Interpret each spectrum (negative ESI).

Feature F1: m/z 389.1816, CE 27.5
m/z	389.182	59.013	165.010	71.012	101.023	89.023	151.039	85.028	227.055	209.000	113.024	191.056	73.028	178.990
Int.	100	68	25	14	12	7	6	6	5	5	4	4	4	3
Likely formula C18H30O9 ([M-H]-, ion C18H29O9-).

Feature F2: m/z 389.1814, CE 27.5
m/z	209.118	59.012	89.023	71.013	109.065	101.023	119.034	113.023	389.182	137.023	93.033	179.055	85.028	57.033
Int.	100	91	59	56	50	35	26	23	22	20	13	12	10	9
Tentative composition C18H29O9-. This spectrum alone may not be enough to confirm it.

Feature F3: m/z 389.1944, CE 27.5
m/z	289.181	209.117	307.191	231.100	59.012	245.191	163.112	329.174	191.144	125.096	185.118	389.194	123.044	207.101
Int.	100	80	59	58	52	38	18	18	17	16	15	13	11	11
Precursor loses C2H4O2 to 329.174.

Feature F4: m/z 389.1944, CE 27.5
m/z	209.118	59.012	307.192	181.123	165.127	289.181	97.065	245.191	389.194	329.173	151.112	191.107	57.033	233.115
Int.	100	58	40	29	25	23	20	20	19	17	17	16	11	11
No confident match or formula.

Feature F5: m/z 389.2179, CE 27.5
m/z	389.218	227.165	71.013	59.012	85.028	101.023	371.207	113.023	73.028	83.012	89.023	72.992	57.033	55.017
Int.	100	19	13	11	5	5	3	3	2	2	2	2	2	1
Precursor loses H2O to 371.207, C6H10O5 to 227.165.

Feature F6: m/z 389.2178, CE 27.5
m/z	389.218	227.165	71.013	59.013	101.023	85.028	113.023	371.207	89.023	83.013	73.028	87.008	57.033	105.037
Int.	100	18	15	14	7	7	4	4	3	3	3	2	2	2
Precursor loses H2O to 371.207, C6H10O5 to 227.165.

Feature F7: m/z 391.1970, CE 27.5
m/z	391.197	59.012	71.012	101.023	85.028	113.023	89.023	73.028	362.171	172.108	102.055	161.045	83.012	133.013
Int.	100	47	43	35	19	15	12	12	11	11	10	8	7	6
Likely formula C18H32O9 ([M-H]-, ion C18H31O9-).

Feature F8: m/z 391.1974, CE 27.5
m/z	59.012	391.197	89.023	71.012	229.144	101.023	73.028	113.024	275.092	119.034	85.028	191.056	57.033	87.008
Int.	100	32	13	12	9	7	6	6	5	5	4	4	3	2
Tentative composition C18H31O9-. This spectrum alone may not be enough to confirm it.

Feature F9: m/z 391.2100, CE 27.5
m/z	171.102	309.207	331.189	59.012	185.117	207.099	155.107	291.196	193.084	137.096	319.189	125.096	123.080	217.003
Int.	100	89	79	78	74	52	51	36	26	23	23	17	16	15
Precursor loses C2H4O2 to 331.189.

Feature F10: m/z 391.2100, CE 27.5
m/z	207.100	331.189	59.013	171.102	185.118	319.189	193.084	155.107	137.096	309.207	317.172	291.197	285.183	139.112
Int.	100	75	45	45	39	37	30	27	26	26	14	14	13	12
Precursor loses C2H4O2 to 331.189.

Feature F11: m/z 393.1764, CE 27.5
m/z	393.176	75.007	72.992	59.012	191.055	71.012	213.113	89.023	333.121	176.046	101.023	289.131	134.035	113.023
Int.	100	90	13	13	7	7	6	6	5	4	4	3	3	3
Composition C17H29O10-; not identified further.

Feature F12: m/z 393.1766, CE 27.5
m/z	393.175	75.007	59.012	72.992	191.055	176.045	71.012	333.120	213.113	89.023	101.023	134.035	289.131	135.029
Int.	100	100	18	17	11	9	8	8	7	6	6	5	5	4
Composition C17H29O10-; not identified further.

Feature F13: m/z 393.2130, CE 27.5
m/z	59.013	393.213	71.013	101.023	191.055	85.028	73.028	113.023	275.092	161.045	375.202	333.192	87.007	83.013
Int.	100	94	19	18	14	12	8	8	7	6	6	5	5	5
Tentative composition C18H33O9-. This spectrum alone may not be enough to confirm it.

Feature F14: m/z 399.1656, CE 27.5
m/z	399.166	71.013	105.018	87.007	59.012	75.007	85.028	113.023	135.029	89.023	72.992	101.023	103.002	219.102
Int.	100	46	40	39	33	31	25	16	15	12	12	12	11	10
Likely formula C19H28O9 ([M-H]-, ion C19H27O9-).

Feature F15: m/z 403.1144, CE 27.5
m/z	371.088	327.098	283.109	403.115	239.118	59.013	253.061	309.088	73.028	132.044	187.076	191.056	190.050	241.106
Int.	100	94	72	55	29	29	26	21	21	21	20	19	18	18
Likely formula C19H20N2O8 ([M-H]-, ion C19H19N2O8-).

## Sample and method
Study organism: Hydrangea macrophylla
Mass spectrometer: Q Exactive
Study: Reference metabolome of Hydrangea macrophylla, several tissues, redundant spectra removed
